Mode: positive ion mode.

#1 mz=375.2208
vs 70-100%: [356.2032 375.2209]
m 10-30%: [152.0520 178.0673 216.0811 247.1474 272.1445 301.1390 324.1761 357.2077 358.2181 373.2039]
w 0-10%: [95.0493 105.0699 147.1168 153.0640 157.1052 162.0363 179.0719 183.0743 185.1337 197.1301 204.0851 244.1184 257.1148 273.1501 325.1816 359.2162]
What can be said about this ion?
Low-mass fragments fit 147.1168 C11H15+, 105.0699 C8H9+. tR 6.4 min.

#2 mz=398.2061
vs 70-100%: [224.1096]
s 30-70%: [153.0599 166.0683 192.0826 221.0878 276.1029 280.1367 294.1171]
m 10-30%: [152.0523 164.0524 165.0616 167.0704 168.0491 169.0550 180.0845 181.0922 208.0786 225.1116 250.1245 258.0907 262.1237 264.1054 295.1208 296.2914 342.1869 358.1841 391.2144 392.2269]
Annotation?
No confident match or formula. tR 6.4 min.

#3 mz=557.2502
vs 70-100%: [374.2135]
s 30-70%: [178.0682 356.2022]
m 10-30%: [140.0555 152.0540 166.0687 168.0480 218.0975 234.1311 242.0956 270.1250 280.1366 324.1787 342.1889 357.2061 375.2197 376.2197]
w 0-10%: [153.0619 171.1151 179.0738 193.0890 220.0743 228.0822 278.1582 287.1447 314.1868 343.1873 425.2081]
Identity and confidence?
Unassigned. tR 7.2 min.

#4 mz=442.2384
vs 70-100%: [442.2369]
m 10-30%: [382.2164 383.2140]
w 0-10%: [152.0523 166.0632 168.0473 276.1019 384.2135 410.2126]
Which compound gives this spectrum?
Losses from the precursor: CH4O to 410.2126, C2H4O2 to 382.2164. tR 8.2 min.

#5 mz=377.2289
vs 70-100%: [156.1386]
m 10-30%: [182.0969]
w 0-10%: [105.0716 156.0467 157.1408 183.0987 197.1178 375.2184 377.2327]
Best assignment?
Tentative formulas, best first: C17H33N2O7+ (68% of fragment height). If C17H33N2O7+: fragments: 183.0987 C5H15N2O5+, 182.0969 C13H12N+, 156.1386 C9H18NO+. tR 8.5 min.

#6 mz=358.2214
vs 70-100%: [358.2208 [C22H32NOS+ precursor]]
s 30-70%: [152.0536 326.1943 [C21H28NS+]]
m 10-30%: [164.0530 [C9H10NS+] 178.0689 [C10H12NS+] 179.0754 [C10H13NS+•]]
w 0-10%: [97.0106 [C5H5S+] 118.0653 [C8H8N+] 119.0738 131.0845 [C10H11+] 137.0309 149.0313 150.0374 [C8H8NS+] 153.0599 154.0672 163.0457 173.1323 [C13H17+] 190.0678 [C11H12NS+] 204.0836 [C12H14NS+] 216.0841 [C13H14NS+] 218.1001 [C13H16NS+] 230.0997 [C14H16NS+] 232.1145 [C14H18NS+] 242.0989 244.1159 [C15H18NS+] 258.1311 [C16H20NS+] 327.1968 328.1924]
Which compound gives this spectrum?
Ion C22H32NOS+, likely [M+H]+ of C22H31NOS; structure open. (p = 0.80). tR 8.6 min.
Structure candidates for C22H31NOS [M+H]+, most likely first: C=CCC(CCC=CC=CCCC=Cc1csc(C2CC2C)n1)OC (in silico) 0.11 | C=CCC(O)CCC(C)=CC=CCCC=Cc1csc(C2CC2C)n1 0.10 | not listed 0.79

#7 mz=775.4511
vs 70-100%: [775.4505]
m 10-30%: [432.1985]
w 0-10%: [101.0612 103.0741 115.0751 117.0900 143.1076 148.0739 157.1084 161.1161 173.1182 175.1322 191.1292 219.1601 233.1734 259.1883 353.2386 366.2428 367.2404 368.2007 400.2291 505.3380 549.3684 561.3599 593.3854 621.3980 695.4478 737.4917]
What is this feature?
Low-mass fragments fit 143.1076 C8H15O2+. tR 9.4 min.

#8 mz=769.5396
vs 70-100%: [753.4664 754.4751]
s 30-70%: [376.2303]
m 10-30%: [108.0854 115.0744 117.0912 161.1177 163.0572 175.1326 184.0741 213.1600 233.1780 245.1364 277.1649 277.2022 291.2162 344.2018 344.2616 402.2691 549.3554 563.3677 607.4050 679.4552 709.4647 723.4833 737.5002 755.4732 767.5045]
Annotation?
Low-mass fragments fit 161.1177 C8H17O3+. tR 9.4 min.

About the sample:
Source: Cyanobacteria
Mass spectrometer: maXis
Data set: Cyanobacteria Plate 32 33 34
Keywords: cyanobacterial extracts
